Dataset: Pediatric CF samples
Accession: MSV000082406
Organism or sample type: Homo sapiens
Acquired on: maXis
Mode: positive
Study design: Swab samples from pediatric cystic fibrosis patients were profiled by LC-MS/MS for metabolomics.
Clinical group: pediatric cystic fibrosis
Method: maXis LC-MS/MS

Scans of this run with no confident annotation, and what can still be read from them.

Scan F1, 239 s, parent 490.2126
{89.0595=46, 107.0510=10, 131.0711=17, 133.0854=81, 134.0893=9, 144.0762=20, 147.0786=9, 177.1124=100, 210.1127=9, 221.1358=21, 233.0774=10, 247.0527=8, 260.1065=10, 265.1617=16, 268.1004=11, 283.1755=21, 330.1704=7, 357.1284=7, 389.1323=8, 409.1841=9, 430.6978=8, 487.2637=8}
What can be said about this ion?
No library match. No formula scored well. By mass alone: 144.0762 C5H10N3O2+, 89.0595 C4H9O2+.

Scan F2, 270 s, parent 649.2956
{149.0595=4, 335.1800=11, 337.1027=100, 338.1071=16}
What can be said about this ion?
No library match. Ranked ion formulas (unconfirmed): C35H46NaO10+ (score 0.41, explains 96%); C32H45N2O12+ (score 0.17, explains 94%).

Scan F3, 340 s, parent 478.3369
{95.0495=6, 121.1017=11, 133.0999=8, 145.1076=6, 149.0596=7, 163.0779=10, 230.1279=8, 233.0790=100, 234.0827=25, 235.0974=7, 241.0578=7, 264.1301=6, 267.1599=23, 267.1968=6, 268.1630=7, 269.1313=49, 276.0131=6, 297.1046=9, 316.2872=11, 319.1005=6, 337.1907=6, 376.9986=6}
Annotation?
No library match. No formula scored well. By mass alone: 145.1076 C5H13N4O+, 121.1017 C9H13+, 95.0495 C6H7O+.

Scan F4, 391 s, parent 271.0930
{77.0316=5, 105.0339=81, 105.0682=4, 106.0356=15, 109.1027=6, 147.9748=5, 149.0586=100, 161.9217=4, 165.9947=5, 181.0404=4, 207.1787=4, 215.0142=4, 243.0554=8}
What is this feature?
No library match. Ranked ion formulas (unconfirmed): C9H20O7P+ (score 0.45, explains 47%).

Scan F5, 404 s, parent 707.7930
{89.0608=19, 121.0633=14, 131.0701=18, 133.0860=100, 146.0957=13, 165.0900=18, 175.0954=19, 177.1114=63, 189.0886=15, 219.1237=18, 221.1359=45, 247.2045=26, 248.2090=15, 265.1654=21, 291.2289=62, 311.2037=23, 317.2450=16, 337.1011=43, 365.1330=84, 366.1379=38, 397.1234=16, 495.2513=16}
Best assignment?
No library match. No formula scored well. By mass alone: 146.0957 C10H12N+, 133.0860 C6H13O3+, 131.0701 C6H11O3+.

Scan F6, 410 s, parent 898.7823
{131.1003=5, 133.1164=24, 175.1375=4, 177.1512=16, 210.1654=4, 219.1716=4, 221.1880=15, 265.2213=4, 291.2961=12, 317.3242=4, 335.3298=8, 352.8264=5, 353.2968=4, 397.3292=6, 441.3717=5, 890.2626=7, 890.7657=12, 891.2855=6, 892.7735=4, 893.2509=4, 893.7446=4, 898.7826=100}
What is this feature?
Ion formula probably C57H104NO6+.

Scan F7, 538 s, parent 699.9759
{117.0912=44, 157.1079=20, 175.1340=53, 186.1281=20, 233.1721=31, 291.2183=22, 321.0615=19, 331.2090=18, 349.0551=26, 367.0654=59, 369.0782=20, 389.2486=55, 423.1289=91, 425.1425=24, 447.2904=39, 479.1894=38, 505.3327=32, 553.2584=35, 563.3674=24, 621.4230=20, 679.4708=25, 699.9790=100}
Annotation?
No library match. No formula scored well. By mass alone: 157.1079 C6H13N4O+, 117.0912 C6H13O2+.

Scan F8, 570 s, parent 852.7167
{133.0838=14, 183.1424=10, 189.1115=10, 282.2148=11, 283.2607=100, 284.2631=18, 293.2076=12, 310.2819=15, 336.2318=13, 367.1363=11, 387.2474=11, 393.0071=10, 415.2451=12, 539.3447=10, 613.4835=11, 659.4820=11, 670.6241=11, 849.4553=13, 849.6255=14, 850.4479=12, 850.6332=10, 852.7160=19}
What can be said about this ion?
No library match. No formula scored well.
